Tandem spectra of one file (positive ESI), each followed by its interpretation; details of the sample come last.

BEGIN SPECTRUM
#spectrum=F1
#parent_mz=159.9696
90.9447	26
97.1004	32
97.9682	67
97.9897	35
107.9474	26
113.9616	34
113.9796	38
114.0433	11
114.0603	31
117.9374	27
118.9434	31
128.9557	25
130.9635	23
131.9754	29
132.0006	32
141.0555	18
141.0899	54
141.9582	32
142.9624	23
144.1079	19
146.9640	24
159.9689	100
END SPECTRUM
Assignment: Tentative composition C4H2NO4S+. The call may need more than this one scan. Some main peaks are unassigned, so the spectrum may be mixed. Eluted at 0.8 min.

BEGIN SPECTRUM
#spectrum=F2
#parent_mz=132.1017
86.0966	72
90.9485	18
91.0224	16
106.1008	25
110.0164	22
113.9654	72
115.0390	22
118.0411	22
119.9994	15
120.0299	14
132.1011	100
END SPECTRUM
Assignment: C6H14NO2+; most likely C6H13NO2 as [M+H]+. No structure assigned. Eluted at 0.8 min.

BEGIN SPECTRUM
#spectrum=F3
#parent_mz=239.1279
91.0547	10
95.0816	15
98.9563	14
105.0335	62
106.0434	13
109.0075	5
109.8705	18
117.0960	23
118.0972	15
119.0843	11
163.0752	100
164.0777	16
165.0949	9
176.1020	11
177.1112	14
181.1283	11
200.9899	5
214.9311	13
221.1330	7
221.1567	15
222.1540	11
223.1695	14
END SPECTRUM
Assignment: Tentative composition C13H19O4+. Eluted at 0.9 min.

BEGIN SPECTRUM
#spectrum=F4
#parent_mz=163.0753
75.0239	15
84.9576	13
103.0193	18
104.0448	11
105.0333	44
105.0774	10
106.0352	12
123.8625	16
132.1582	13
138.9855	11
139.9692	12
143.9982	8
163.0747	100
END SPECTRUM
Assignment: C10H11O2+; most likely C10H10O2 as [M+H]+. No structure assigned. Eluted at 0.9 min.

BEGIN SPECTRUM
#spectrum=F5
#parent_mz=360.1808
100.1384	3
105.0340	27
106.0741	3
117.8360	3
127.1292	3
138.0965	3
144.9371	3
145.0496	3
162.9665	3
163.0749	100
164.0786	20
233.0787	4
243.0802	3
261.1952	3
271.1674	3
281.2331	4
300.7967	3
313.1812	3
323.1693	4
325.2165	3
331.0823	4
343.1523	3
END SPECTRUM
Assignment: The ion is C20H26NO5+. A better scan would help confirm this. Estimated probability 0.95. Eluted at 0.9 min.
Assigned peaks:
- 163.0749: C10H11O2+
- 105.0340: C7H5O+

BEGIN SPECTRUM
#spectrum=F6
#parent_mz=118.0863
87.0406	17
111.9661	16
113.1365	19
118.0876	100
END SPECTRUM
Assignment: The ion is C5H12NO2+. Eluted at 0.9 min.

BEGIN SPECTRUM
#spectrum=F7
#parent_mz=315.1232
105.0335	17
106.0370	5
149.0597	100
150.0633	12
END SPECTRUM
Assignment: C18H19O5+; most likely C18H18O5 as [M+H]+. No structure assigned. A better scan would help confirm this. Estimated probability 0.83. Eluted at 0.9 min.
Assigned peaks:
- 149.0597: C9H9O2+
- 105.0335: C7H5O+
Structure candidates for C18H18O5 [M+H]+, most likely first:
- Diethylene glycol dibenzoate, O=C(OCCOCCOC(=O)c1ccccc1)c1ccccc1: 27%
- other: 73%

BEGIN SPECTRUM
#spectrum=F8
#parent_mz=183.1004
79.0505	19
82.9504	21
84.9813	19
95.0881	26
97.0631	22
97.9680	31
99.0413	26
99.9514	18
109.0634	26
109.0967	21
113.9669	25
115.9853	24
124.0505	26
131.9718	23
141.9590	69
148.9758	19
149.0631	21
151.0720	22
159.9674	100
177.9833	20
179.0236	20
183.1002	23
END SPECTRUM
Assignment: Tentative composition C6H11N6O+. A better scan would help confirm this. Some main peaks are unassigned, so the spectrum may be mixed. Eluted at 0.9 min.

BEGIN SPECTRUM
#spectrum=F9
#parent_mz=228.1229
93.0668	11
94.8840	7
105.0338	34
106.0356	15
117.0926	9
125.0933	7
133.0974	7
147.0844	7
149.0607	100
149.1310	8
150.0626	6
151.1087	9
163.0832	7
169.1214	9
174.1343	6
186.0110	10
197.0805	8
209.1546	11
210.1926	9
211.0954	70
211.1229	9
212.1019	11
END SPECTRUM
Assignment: Tentative composition C11H18NO4+. Estimated probability 0.87. Eluted at 0.9 min.
Assigned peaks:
- 211.0954: C11H15O4+
- 197.0805: C10H13O4+
- 169.1214: C10H17O2+
- 149.0607: C9H9O2+
- 105.0338: C7H5O+

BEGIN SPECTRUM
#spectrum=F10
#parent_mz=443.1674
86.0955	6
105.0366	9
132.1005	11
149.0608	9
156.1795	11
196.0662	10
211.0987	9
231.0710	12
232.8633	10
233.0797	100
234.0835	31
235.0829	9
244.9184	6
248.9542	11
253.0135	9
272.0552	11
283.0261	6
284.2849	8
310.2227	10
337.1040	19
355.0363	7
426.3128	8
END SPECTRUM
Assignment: Tentative composition C22H28NaO8+. A better scan would help confirm this. Estimated probability 0.76. Eluted at 1.0 min.
Assigned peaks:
- 337.1040: C18H18NaO5+

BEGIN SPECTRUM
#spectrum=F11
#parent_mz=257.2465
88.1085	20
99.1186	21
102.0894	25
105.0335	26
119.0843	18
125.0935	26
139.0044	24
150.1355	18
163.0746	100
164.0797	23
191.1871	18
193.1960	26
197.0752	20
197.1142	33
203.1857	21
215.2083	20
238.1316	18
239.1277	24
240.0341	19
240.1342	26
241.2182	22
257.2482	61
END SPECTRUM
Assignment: Tentative composition C16H33O2+. A better scan would help confirm this. Some main peaks are unassigned, so the spectrum may be mixed. Eluted at 1.0 min.

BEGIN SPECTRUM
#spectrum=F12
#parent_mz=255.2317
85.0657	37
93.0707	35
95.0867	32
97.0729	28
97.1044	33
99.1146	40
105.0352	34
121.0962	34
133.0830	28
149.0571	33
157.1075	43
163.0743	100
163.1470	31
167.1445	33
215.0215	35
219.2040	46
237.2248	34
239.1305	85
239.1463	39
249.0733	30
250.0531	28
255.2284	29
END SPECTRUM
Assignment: Tentative composition C16H31O2+. Some main peaks are unassigned, so the spectrum may be mixed. Eluted at 1.0 min.

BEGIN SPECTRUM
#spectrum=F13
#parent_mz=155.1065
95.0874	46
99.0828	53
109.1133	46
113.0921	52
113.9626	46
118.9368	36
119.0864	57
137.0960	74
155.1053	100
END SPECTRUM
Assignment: C9H15O2+; most likely C9H14O2 as [M+H]+. No structure assigned. Eluted at 1.0 min.

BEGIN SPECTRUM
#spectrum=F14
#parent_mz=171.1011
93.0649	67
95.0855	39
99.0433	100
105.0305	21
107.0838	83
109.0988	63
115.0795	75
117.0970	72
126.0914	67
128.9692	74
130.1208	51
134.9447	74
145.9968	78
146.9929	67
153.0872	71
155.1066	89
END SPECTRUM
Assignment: Precursor loses CH2O2 + H2O to 107.0838. Low-mass fragments fit 95.0855 C7H11+. No formula scored well. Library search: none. Eluted at 1.2 min.

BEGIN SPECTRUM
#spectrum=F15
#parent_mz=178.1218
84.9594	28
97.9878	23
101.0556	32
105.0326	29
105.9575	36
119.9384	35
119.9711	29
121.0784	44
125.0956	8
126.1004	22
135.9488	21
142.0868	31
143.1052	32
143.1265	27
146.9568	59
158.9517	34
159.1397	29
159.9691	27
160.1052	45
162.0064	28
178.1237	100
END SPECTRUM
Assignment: Tentative composition C11H16NO+. A better scan would help confirm this. Some main peaks are unassigned, so the spectrum may be mixed. Eluted at 1.2 min.

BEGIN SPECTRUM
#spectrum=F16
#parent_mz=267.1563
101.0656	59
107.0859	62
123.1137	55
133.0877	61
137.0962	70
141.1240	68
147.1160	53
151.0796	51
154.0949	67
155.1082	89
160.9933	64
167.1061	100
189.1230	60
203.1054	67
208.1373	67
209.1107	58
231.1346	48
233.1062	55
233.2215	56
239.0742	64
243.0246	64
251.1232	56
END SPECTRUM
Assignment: Tentative composition C13H24NaO4+. A better scan would help confirm this. Some main peaks are unassigned, so the spectrum may be mixed. Eluted at 1.4 min.

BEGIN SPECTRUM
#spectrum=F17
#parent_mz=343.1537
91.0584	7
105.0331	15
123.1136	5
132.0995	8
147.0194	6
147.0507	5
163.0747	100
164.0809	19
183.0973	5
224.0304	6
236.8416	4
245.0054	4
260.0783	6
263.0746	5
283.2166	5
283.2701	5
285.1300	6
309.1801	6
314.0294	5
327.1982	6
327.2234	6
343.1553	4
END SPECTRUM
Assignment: Likely Di(propylene glycol) dibenzoate, CC(COCC(C)OC(=O)c1ccccc1)OC(=O)c1ccccc1 (C20H22O5, [M+H]+). Estimated probability 0.71. Eluted at 1.4 min.
Assigned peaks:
- 343.1553: precursor
- 163.0747: C10H11O2+ (piece *CC(C)OC(=O)c1ccccc1)
- 105.0331: C7H5O+ benzoyl
Structure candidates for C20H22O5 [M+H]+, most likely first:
- Di(propylene glycol) dibenzoate, CC(COCC(C)OC(=O)c1ccccc1)OC(=O)c1ccccc1: 71%
- 3-(2-benzoyloxypropoxy)propyl benzoate, CC(COCCCOC(=O)c1ccccc1)OC(=O)c1ccccc1: 5%
- 2-(2-benzoyloxypropoxy)propyl benzoate, CC(COC(=O)c1ccccc1)OCC(C)OC(=O)c1ccccc1: 4%
- other: 20%

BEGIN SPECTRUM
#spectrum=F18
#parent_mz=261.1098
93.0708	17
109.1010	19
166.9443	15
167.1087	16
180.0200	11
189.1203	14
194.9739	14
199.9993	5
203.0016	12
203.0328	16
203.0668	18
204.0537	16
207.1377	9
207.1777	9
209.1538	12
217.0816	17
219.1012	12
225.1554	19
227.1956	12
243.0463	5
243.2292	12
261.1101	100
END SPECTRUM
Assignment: Tentative composition C13H18NaO4+. A better scan would help confirm this. Eluted at 1.4 min.

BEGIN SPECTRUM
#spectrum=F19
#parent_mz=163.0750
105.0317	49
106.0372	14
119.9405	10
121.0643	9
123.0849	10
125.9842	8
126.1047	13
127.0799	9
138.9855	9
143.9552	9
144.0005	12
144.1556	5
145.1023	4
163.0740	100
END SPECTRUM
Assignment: The ion is C10H11O2+. A better scan would help confirm this. Eluted at 1.5 min.

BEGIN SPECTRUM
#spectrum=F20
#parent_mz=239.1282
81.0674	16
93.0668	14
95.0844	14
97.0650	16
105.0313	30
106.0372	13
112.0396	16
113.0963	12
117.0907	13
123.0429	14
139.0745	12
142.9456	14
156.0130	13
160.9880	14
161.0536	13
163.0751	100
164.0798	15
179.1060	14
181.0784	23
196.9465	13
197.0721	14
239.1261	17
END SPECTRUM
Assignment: C13H19O4+; most likely C13H18O4 as [M+H]+. No structure assigned. Some main peaks are unassigned, so the spectrum may be mixed. Eluted at 1.5 min.

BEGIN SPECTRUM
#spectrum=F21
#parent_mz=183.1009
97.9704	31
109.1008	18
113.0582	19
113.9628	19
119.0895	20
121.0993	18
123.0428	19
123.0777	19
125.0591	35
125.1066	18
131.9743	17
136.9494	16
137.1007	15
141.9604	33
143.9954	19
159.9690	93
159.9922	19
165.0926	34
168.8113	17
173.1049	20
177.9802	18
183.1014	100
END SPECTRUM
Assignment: Tentative composition C10H15O3+. A better scan would help confirm this. Some main peaks are unassigned, so the spectrum may be mixed. Eluted at 1.5 min.

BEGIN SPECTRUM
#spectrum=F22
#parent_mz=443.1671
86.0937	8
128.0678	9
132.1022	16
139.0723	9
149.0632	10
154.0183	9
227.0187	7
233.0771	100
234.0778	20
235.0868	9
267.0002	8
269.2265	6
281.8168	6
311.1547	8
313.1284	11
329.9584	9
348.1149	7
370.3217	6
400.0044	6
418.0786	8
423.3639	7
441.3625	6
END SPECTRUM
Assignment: Tentative composition C22H28NaO8+. A better scan would help confirm this. Estimated probability 0.79. Eluted at 1.6 min.
Assigned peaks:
- 313.1284: C15H21O7+
- 233.0771: C11H14NaO4+
- 227.0187: C9H7O7+
- 139.0723: C6H12NaO2+

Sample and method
Source: Homo sapiens
Instrument: maXis
Preparation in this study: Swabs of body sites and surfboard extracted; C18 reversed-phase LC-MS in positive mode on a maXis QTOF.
Sample: material: skin swab: Naval; method: C18 reversed phase, positive mode, maXis
Dataset: Surferbiome Ireland
Repository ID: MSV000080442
